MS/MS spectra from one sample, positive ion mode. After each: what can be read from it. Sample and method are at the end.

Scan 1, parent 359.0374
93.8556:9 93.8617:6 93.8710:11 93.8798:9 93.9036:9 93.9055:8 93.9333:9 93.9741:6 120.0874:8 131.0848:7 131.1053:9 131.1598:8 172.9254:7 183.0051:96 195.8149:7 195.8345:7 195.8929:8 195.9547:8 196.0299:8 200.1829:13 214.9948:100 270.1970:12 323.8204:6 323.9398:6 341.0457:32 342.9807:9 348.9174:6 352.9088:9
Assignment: Mass differences fit C6H8O6 to 183.0051. Elutes at 65 s.

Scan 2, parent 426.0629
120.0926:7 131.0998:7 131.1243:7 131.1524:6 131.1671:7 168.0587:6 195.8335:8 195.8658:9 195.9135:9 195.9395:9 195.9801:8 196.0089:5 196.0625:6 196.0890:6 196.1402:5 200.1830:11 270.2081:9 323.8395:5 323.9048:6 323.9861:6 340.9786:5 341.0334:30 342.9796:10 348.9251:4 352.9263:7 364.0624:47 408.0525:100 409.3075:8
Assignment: Formula candidates: C13H20N3O9S2+, score 0.08. Mass differences fit H2O to 408.0525. Elutes at 79 s.

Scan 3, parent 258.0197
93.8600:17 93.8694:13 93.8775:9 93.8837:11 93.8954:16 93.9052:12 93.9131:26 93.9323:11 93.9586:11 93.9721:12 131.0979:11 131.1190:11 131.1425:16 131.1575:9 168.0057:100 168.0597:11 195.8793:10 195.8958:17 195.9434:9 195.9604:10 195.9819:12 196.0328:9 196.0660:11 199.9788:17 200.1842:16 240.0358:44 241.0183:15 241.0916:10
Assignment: No confident match or formula. Elutes at 96 s.

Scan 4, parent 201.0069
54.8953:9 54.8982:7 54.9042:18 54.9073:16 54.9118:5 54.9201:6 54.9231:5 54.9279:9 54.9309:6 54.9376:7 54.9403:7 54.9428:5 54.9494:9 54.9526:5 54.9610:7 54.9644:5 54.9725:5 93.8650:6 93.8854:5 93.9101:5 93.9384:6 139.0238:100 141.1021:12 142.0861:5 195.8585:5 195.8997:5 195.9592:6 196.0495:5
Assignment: Reads as inorganic or metal-containing ion. Confidence 0.65. Elutes at 99 s.

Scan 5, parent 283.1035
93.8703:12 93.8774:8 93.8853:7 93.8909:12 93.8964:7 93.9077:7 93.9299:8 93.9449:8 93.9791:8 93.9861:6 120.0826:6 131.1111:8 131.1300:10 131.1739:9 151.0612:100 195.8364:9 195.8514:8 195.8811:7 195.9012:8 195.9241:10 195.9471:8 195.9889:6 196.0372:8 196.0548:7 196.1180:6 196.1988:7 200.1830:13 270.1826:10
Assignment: Mass differences fit C5H8O4 to 151.0612. Elutes at 107 s.

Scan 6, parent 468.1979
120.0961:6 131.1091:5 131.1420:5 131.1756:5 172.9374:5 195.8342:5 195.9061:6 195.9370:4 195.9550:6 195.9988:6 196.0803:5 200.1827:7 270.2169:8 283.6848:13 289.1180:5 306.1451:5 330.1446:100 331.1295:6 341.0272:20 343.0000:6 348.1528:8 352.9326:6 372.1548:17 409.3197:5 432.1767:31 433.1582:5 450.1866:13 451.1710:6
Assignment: Formula candidates: C21H30N3O9+, score 0.42; C22H34N3O4S2+, score 0.33. Mass differences fit H2O to 450.1866, 2 H2O to 432.1767. Elutes at 108 s.

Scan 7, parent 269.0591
93.8909:5 93.9017:8 93.9171:6 93.9209:5 93.9291:6 93.9897:4 93.9965:4 106.0648:6[C7H8N+] 131.1424:5 131.1660:4 131.1745:5 152.0316:5 180.0111:100[C8H6NO2S+ (C3H7NO2 lost)] 195.8808:5 195.9079:4 195.9214:4 195.9406:4 195.9625:7 196.0209:6 196.0669:4 196.1306:4 196.1458:5 200.1813:5 205.0882:5 211.1073:23 240.0324:12[C10H10NO4S+ (CH3N lost)] 251.0999:6 252.0321:12[C11H10NO4S+ (NH3 lost)]
Assignment: Likely formula C11H12N2O4S ([M+H]+, ion C11H13N2O4S+). Confidence 0.81. Elutes at 118 s.

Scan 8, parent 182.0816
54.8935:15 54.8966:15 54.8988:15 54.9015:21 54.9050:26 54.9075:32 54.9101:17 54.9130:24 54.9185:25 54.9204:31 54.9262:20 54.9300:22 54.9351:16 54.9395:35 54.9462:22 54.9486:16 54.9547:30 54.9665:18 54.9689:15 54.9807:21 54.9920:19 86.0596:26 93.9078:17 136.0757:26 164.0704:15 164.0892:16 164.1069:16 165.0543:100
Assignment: Tentative composition C9H12NO3+. Some main peaks are unassigned, so the spectrum may be mixed. Elutes at 119 s.

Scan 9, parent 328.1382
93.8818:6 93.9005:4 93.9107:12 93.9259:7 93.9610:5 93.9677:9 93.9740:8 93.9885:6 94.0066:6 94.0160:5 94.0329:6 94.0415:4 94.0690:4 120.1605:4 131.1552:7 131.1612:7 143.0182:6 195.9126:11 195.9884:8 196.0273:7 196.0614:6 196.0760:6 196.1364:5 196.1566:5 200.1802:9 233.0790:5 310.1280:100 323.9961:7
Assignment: Formula candidates: C15H22NO7+, score 0.35. Mass differences fit H2O to 310.1280. Elutes at 128 s.

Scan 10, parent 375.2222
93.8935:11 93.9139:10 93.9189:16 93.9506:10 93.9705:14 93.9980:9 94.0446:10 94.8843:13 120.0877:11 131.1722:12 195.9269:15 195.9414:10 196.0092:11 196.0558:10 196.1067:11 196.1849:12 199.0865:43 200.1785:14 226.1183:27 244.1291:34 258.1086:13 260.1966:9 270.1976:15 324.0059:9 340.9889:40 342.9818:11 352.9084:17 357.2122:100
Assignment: Tentative composition C16H31N4O6+. A better scan would help confirm this. Elutes at 138 s.

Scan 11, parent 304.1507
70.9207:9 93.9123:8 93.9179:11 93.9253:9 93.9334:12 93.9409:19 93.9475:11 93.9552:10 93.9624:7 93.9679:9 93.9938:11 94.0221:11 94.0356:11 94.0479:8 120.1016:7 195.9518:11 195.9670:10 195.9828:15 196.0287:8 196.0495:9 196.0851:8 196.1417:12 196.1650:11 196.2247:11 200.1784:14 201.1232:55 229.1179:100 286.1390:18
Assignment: Mass differences fit H2O to 286.1390, C2H5NO2 to 229.1179. Elutes at 139 s.

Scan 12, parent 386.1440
120.0821:8 131.1111:5 131.1254:5 131.1368:7 131.1554:7 172.9194:6 195.8707:10 195.9099:8 195.9556:12 195.9851:7 196.0268:7 196.0506:9 196.0691:8 196.1019:6 196.1310:6 200.1767:10 210.1122:100[C11H16NO3+] 270.1834:11 323.9143:5 324.1098:6 341.0005:5 341.0471:30 342.8951:6 342.9890:8 343.0279:6 348.9221:7 352.8925:11 368.1340:17[C17H22NO8+ (H2O lost)]
Assignment: Tentative composition C17H24NO9+. Confidence 0.81. Elutes at 146 s.

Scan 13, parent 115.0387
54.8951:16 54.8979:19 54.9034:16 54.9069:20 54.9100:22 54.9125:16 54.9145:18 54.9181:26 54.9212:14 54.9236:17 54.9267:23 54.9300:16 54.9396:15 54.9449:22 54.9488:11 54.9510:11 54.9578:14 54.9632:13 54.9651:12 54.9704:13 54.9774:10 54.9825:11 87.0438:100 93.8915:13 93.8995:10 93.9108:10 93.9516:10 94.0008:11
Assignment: Composition C5H7O3+; not identified further. Some main peaks are unassigned, so the spectrum may be mixed. Elutes at 153 s.

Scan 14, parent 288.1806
70.9209:9 93.8658:15 93.8725:13 93.8847:7 93.8942:11 93.9068:7 93.9261:13 93.9532:11 93.9796:8 109.0646:19[C7H9O+] 127.0751:100[C7H11O2+] 131.0523:9 131.0626:8 131.0776:8 131.0958:14 131.1250:7 131.1392:10 178.0704:11[C6H12NO5+] 195.7850:9 195.8230:14 195.8692:11 195.8994:9 195.9394:14 195.9834:9 196.0154:11 200.1758:14 211.0961:14[C11H15O4+ (C3H11NO lost)] 270.2178:10
Assignment: Tentative composition C14H26NO5+. Confidence 0.88. Elutes at 207 s.

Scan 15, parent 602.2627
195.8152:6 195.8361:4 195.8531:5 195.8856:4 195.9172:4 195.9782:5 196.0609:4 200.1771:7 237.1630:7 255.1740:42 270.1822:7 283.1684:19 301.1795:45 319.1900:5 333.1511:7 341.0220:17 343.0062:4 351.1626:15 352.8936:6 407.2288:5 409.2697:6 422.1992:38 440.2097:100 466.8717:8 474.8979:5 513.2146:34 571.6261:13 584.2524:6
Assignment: Mass differences fit C6H10O5 to 440.2097, C6H12O6 to 422.1992. Elutes at 250 s.

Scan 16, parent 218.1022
54.8953:12 54.8995:16 54.9035:12 54.9060:12 54.9118:7 54.9146:16 54.9171:7 54.9202:9 54.9236:10 54.9266:8 54.9333:6 54.9361:9 54.9405:8 54.9479:10 54.9526:9 54.9596:8 54.9644:7 72.0803:13[C4H10N+] 93.8606:6 93.8725:7 93.8971:8 131.1452:7 172.0755:7 172.0964:59[C8H14NO3+ (CH2O2 lost)] 195.9495:6 200.0703:29 200.0915:100[C9H14NO4+ (H2O lost)] 200.1770:8
Assignment: Likely formula C9H15NO5 ([M+H]+, ion C9H16NO5+). Confidence 0.78. Elutes at 256 s.

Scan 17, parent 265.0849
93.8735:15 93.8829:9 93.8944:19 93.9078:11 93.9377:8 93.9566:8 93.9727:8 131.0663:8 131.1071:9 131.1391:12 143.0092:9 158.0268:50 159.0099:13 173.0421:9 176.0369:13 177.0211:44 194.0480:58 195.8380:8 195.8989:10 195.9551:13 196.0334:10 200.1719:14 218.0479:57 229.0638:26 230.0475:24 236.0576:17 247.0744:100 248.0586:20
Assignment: Formula candidates: C9H17N2O5S+, score 0.58; C12H14ClN4O+, score 0.41. Top candidate: [M+H]+ of C9H16N2O5S. If C9H17N2O5S+: fragment formulas: 248.0586 C9H14NO5S+, 247.0744 C9H15N2O4S+, 236.0576 C8H14NO5S+, 230.0475 C9H12NO4S+, 229.0638 C9H13N2O3S+, 218.0479 C8H12NO4S+, 194.0480 C6H12NO4S+, 177.0211 C6H9O4S+, 176.0369 C6H10NO3S+, 159.0099 C6H7O3S+, 158.0268 C6H8NO2S+, 143.0092 C4H3N2O4+, 131.1071 C7H15O2+. Mass differences fit NH3 to 248.0586, H2O to 247.0744, H2O + NH3 to 230.0475, 2 H2O to 229.0638. Elutes at 262 s.

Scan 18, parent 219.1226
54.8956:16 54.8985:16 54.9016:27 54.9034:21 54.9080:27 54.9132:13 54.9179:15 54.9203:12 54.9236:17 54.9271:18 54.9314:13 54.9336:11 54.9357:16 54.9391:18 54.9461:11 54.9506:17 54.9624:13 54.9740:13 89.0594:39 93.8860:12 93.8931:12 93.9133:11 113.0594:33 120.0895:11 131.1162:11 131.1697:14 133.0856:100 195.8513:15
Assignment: Likely formula C10H18O5 ([M+H]+, ion C10H19O5+). Some main peaks are unassigned, so the spectrum may be mixed. Elutes at 266 s.

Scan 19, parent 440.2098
131.0004:4 131.0259:6 131.0433:7 131.0690:5[C6H11O3+] 131.0848:8[C10H11+] 131.1065:5[C7H15O2+] 143.0118:6 168.0636:5 195.7878:7 195.8196:5 195.8553:6 195.9049:6 200.1772:10 237.1635:6[C18H21+] 255.1741:75[C18H23O+] 270.2309:4 283.1689:41[C19H23O2+] 301.1797:100[C19H25O3+] 319.1895:6[C19H27O4+] 333.1506:18[C19H25O3S+] 341.0582:23 342.9853:8 351.1621:89[C19H27O4S+ (C3H7NO2 lost)] 353.1530:5 394.2027:7[C21H32NO4S+ (CH2O2 lost)] 422.1363:18 422.1990:35[C22H32NO5S+ (H2O lost)] 423.1830:5[C22H31O6S+ (NH3 lost)]
Assignment: Tentative composition C22H34NO6S+. Confidence 0.54. Elutes at 291 s.

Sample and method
Organism: Homo sapiens
Mass spectrometer: LTQ Orbitrap
Treatment: blueberry (Vaccinium corymbosum) supplement
Time: 0 min
Material: urine
Method: positive ionization, DDA, LTQ Orbitrap
Data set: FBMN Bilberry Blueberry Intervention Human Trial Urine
Tags: Metabolomics, Clinical trial, Human Urine, High Resolution LC-MS
